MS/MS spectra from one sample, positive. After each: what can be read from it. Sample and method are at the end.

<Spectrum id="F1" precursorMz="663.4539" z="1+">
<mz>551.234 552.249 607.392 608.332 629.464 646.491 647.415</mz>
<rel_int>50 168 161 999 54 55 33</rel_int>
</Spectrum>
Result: The ion is C42H64O4P+. This scan alone may not settle the call. Much of the strong signal is not assigned to this ion. tR 1637 s.

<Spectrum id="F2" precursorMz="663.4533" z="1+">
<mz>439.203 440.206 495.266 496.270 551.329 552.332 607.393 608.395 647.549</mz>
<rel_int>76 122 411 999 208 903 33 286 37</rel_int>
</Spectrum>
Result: Likely Tris(2,4-di-tert-butylphenyl)phosphate, CC(C)(C)c1ccc(OP(=O)(Oc2ccc(C(C)(C)C)cc2C(C)(C)C)Oc2ccc(C(C)(C)C)cc2C(C)(C)C)c(C(C)(C)C)c1 (C42H63O4P, [M+H]+). Class: Organic phosphoric acids and derivatives. (p = 0.81). tR 1625 s.
Peaks:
  439.203 = C26H32O4P+
  495.266 = C30H40O4P+
  551.329 = C34H48O4P+
  552.332 = C34H49O4P+•
  608.395 = C38H57O4P+•
Structure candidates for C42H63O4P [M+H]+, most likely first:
  Tris(2,4-di-tert-butylphenyl)phosphate, CC(C)(C)c1ccc(OP(=O)(Oc2ccc(C(C)(C)C)cc2C(C)(C)C)Oc2ccc(C(C)(C)C)cc2C(C)(C)C)c(C(C)(C)C)c1, p=81%
  something else, p=19%

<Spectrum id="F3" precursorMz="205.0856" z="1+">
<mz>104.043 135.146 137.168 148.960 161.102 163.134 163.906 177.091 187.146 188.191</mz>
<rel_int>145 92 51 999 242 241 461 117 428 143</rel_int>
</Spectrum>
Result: Tentative composition C12H13O3+. This scan alone may not settle the call. Much of the strong signal is not assigned to this ion. tR 1615 s.

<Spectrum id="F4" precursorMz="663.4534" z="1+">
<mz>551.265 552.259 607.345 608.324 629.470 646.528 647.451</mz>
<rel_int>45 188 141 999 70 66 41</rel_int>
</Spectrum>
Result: The ion is C42H64O4P+. This scan alone may not settle the call. Much of the strong signal is not assigned to this ion. tR 1611 s.

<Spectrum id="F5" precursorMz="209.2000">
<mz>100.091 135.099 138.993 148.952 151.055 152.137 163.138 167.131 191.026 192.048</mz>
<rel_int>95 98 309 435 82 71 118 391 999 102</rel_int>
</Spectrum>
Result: The ion is C13H25N2+. This scan alone may not settle the call. Much of the strong signal is not assigned to this ion. tR 1622 s.

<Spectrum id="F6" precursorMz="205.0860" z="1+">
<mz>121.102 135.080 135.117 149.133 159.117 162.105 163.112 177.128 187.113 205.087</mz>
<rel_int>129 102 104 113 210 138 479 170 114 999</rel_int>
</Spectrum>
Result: Tentative composition C12H13O3+. This scan alone may not settle the call. tR 1633 s.

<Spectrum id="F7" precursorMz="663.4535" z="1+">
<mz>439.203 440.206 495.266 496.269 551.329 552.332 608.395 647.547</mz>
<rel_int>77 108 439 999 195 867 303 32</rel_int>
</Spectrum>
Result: Likely Tris(2,4-di-tert-butylphenyl)phosphate, CC(C)(C)c1ccc(OP(=O)(Oc2ccc(C(C)(C)C)cc2C(C)(C)C)Oc2ccc(C(C)(C)C)cc2C(C)(C)C)c(C(C)(C)C)c1 (C42H63O4P, [M+H]+). Class: Organic phosphoric acids and derivatives. (p = 0.81). tR 1599 s.
Peaks:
  439.203 = C26H32O4P+
  495.266 = C30H40O4P+
  551.329 = C34H48O4P+
  552.332 = C34H49O4P+•
  608.395 = C38H57O4P+•
Structure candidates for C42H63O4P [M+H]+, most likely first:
  Tris(2,4-di-tert-butylphenyl)phosphate, CC(C)(C)c1ccc(OP(=O)(Oc2ccc(C(C)(C)C)cc2C(C)(C)C)Oc2ccc(C(C)(C)C)cc2C(C)(C)C)c(C(C)(C)C)c1, p=81%
  something else, p=19%

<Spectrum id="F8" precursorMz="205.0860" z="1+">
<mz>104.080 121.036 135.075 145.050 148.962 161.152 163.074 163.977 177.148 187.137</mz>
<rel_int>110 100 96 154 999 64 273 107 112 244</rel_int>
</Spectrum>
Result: Tentative composition C12H13O3+. This scan alone may not settle the call. Much of the strong signal is not assigned to this ion. tR 1635 s.

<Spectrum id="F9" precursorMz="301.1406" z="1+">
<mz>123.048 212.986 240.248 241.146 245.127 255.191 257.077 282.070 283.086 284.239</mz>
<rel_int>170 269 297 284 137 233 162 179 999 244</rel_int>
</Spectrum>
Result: Tentative composition C16H22NaO4+. This ion alone may not settle the call. Much of the strong signal is not assigned to this ion. tR 1609 s.

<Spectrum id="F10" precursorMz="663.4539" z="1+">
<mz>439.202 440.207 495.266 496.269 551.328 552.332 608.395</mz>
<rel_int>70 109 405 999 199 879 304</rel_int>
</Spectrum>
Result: Likely Tris(2,4-di-tert-butylphenyl)phosphate, CC(C)(C)c1ccc(OP(=O)(Oc2ccc(C(C)(C)C)cc2C(C)(C)C)Oc2ccc(C(C)(C)C)cc2C(C)(C)C)c(C(C)(C)C)c1 (C42H63O4P, [M+H]+). Class: Organic phosphoric acids and derivatives. (p = 0.82). tR 1636 s.
Peaks:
  439.202 = C26H32O4P+
  495.266 = C30H40O4P+
  551.328 = C34H48O4P+
  552.332 = C34H49O4P+•
  608.395 = C38H57O4P+•
Structure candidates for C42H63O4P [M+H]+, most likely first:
  Tris(2,4-di-tert-butylphenyl)phosphate, CC(C)(C)c1ccc(OP(=O)(Oc2ccc(C(C)(C)C)cc2C(C)(C)C)Oc2ccc(C(C)(C)C)cc2C(C)(C)C)c(C(C)(C)C)c1, p=82%
  something else, p=18%

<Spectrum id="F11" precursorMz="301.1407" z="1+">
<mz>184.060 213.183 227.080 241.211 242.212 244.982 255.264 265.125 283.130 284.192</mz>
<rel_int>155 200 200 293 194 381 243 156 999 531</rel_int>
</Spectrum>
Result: The ion is C16H22NaO4+. This ion alone may not settle the call. Much of the strong signal is not assigned to this ion. tR 1641 s.

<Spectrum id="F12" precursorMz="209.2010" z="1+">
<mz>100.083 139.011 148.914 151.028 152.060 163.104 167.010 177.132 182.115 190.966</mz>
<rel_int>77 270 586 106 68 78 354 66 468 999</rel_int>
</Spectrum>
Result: The ion is C13H25N2+. This scan alone may not settle the call. Much of the strong signal is not assigned to this ion. tR 1633 s.

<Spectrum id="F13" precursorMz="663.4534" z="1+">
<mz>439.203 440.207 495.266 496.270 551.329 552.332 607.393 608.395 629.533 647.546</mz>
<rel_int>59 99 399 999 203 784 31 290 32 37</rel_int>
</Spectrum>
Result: Likely Tris(2,4-di-tert-butylphenyl)phosphate, CC(C)(C)c1ccc(OP(=O)(Oc2ccc(C(C)(C)C)cc2C(C)(C)C)Oc2ccc(C(C)(C)C)cc2C(C)(C)C)c(C(C)(C)C)c1 (C42H63O4P, [M+H]+). Class: Organic phosphoric acids and derivatives. (p = 0.81). tR 1610 s.
Peaks:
  439.203 = C26H32O4P+
  495.266 = C30H40O4P+
  551.329 = C34H48O4P+
  552.332 = C34H49O4P+•
  608.395 = C38H57O4P+•
Structure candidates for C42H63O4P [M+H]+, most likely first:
  Tris(2,4-di-tert-butylphenyl)phosphate, CC(C)(C)c1ccc(OP(=O)(Oc2ccc(C(C)(C)C)cc2C(C)(C)C)Oc2ccc(C(C)(C)C)cc2C(C)(C)C)c(C(C)(C)C)c1, p=81%
  something else, p=19%

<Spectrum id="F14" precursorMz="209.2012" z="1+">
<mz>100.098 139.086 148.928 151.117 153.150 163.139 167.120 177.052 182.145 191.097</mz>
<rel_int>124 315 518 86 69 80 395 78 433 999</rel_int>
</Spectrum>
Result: The ion is C13H25N2+. This scan alone may not settle the call. Much of the strong signal is not assigned to this ion. tR 1642 s.

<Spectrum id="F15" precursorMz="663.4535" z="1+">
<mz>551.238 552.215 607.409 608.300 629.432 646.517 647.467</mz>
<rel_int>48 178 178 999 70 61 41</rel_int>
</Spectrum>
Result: The ion is C42H64O4P+. This scan alone may not settle the call. Much of the strong signal is not assigned to this ion. tR 1600 s.

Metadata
Acquired on: LTQ Velos ETD
This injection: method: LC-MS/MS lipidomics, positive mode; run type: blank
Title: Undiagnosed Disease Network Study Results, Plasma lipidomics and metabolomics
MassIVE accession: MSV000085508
